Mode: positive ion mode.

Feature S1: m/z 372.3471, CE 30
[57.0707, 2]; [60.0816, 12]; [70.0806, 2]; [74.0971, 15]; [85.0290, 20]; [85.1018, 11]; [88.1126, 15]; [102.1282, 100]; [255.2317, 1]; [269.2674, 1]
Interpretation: Ion formula probably C22H46NO3+. Estimated probability 0.87. The spectrum may be mixed. RT 3.3 min.
Annotated peaks: m/z 60.0816 C3H10N+; m/z 74.0971 C4H12N+; m/z 85.0290 C4H5O2+; m/z 85.1018 C6H13+; m/z 88.1126 C5H14N+; m/z 102.1282 C6H16N+

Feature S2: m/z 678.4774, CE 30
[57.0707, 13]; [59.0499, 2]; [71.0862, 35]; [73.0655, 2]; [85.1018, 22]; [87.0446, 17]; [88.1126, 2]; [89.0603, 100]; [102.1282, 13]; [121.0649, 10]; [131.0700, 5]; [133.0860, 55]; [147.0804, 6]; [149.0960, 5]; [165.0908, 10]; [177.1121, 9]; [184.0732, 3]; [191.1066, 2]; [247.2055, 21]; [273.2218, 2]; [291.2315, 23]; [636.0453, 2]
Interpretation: Tentatively CC(C)CCCCCCc1ccc(OCCOCCOCCOCCOCCOCCOCCOCCOCCOCCO)cc1 or a related isomer (C35H64O11, [M+NH4]+). Estimated probability 0.52. RT 3.4 min.
Candidates for C35H64O11 [M+NH4]+, with the chance of each: CCCCCCCCCc1ccc(OCCOCCOCCOCCOCCOCCOCCOCCOCCOCCO)cc1 (0.29); CCCCCCC(C)(C)c1ccc(OCCOCCOCCOCCOCCOCCOCCOCCOCCOCCO)cc1 (0.14); CC(C)C(C)CC(C)(C)c1ccc(OCCOCCOCCOCCOCCOCCOCCOCCOCCOCCO)cc1 (0.06); CC(C)CCCCCCc1ccc(OCCOCCOCCOCCOCCOCCOCCOCCOCCOCCO)cc1 (0.03); other (0.48)
Annotated peaks: m/z 57.0707 C4H9+; m/z 71.0862 C5H11+; m/z 85.1018 C6H13+; m/z 87.0446 C4H7O2+; m/z 89.0603 C4H9O2+; m/z 121.0649 C8H9O+; m/z 131.0700 C6H11O3+; m/z 133.0860 C6H13O3+; m/z 147.0804 C10H11O+; m/z 149.0960 C10H13O+; m/z 165.0908 C10H13O2+; m/z 177.1121 C8H17O4+; m/z 247.2055 C17H27O+; m/z 291.2315 C19H31O2+

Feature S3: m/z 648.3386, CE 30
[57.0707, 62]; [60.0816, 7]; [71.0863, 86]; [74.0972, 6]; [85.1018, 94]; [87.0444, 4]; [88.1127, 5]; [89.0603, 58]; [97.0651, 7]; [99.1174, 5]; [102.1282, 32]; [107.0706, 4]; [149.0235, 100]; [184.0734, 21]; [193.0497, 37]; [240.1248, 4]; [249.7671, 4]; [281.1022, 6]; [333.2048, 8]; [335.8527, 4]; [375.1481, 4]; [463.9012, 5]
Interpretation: By mass alone: 102.1282 C6H16N+, 99.1174 C7H15+, 97.0651 C6H9O+, 89.0603 C4H9O2+, 85.1018 C6H13+. Possible markers: 89.0603 (polyethylene glycol unit). RT 3.3 min.

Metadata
Organism: Homo sapiens
Instrument: Thermo Q Exactive Orbitrap
Run details: material: pancreatic cancer cells; extract: methanol/MTBE/water lipid extraction (upper MTBE phase); strain: MiaPaCa-2; chromatography: Reversed phase; Cadenza CD-C18 HPLC column (3.0 μm) 2.0 mm i.d. x 150 mm length (Imtakt, CD025)
Dataset: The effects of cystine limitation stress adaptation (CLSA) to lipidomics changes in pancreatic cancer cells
